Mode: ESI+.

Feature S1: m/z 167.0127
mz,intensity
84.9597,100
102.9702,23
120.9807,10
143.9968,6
Likely calcium adduct ion: CaC5H7N2O2+. Eluted at 3.4 min.

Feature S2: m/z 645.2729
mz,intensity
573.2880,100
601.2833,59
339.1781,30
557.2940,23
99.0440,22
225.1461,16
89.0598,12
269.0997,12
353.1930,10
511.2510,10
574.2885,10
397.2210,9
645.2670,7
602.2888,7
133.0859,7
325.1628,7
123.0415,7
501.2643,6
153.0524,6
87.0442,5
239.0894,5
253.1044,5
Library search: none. Ranked ion formulas (unconfirmed): C28H46NaO15+ 0.47. Precursor loses CO2 to 601.2833. Fragments with one fitting formula: 99.0440 C5H7O2+, 89.0598 C4H9O2+, 87.0442 C4H7O2+. Eluted at 3.1 min.

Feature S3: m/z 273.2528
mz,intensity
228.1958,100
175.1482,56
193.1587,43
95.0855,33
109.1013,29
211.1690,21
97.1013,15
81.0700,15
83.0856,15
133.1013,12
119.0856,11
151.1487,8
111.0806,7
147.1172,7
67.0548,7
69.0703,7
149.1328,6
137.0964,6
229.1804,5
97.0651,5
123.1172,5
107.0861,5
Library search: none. Ranked ion formulas (unconfirmed): C15H33N2O2+ 0.10. Precursor loses C2H7N to 228.1958. Fragments with one fitting formula: 97.1013 C7H13+, 83.0856 C6H11+, 69.0703 C5H9+, 67.0548 C5H7+. Eluted at 3.3 min.

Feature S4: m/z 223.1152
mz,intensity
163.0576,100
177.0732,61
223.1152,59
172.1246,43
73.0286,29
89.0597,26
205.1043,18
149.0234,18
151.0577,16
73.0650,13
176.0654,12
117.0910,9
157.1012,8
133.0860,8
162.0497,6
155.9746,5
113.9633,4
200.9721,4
Likely formula C13H18OS ([M+H]+, ion C13H19OS+). Class: Thiophenols. Eluted at 3.2 min.
Peak assignments: 223.1152: C13H19OS+ (precursor) | 205.1043: C13H17S+ | 177.0732: C11H13S+ | 176.0654: C11H12S+• | 172.1246: C13H16+• | 163.0576: C10H11S+ | 157.1012: C12H13+ | 151.0577: C9H11S+ | 73.0650: C4H9O+

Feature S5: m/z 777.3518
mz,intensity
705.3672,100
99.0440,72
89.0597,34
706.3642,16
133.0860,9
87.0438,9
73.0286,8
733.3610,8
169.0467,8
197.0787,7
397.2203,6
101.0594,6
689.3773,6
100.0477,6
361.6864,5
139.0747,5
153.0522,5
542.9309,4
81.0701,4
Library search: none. Formula: undetermined. Fragments with one fitting formula: 99.0440 C5H7O2+, 89.0597 C4H9O2+, 87.0438 C4H7O2+, 73.0286 C3H5O2+. Possible markers: 89.0597 (polyethylene glycol unit). Eluted at 3.1 min.

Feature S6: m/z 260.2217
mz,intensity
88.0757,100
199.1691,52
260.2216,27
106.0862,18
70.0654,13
Likely formula C14H29NO3 ([M+H]+, ion C14H30NO3+). Class: Fatty Acyls. Eluted at 3.1 min.
Structure candidates for C14H29NO3 [M+H]+, most likely first: N,N-bis(2-hydroxyethyl)decanamide, CCCCCCCCCC(=O)N(CCO)CCO: 0.30 | 2-(2-hydroxyethylamino)ethyl decanoate, CCCCCCCCCC(=O)OCCNCCO: 0.12 | something else: 0.58
Peak assignments: 260.2216: C14H30NO3+ (precursor) | 199.1691: C12H23O2+ | 106.0862: C4H12NO2+ | 88.0757: C4H10NO+ | 70.0654: C4H8N+

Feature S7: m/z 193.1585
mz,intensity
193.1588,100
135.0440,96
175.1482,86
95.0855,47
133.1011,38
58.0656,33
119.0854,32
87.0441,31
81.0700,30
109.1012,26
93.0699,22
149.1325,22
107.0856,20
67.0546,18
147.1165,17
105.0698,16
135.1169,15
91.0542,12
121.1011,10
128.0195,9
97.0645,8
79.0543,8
The ion is C13H21O+. Eluted at 3.3 min.
Peak assignments: 193.1588: C13H21O+ (precursor) | 175.1482: C13H19+ | 149.1325: C11H17+ | 147.1165: C11H15+ | 135.1169: C10H15+ | 121.1011: C9H13+ | 119.0854: C9H11+ | 109.1012: C8H13+ | 107.0856: C8H11+ | 105.0698: C8H9+ | 97.0645: C6H9O+ | 95.0855: C7H11+ | 93.0699: C7H9+ | 91.0542: C7H7+ | 81.0700: C6H9+ | 79.0543: C6H7+ | 67.0546: C5H7+

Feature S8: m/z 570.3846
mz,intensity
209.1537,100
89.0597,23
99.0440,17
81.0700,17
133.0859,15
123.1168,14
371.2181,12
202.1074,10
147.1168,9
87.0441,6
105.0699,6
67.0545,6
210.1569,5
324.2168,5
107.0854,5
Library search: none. Formula: undetermined. Fragments with one fitting formula: 147.1168 C11H15+, 123.1168 C9H15+, 105.0699 C8H9+, 89.0597 C4H9O2+, 87.0441 C4H7O2+, 81.0700 C6H9+, 67.0545 C5H7+. Possible markers: 89.0597 (polyethylene glycol unit). Eluted at 3.1 min.

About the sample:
Source given for the study: environmental samples
MS platform: Q Exactive
Preparation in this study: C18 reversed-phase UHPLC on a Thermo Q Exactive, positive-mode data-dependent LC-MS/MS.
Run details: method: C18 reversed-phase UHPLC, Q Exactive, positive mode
Dataset: EMP 500 Metabolomics
